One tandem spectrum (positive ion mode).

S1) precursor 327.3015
large [> 15 %]	327.3013 [precursor]
small [≤ 15 %]	98.9843,100.0760 [C5H10NO+],117.1027 [C5H13N2O+],174.9930,266.2483 [C17H32NO+ (loss of C2H7NO)]
Result: Tentative composition C19H39N2O2+. This scan alone may not settle the call. Estimated probability 0.83. It comes off at 426 s.

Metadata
Source: Homo sapiens
MS platform: LTQ Orbitrap Velos
Preparation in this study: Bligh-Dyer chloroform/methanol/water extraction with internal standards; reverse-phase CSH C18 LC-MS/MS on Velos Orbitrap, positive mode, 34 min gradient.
Sample metadata: strain: HEK293T; material: cells; time: 48 h; treatment: viral protein orf8 plasmid
Project: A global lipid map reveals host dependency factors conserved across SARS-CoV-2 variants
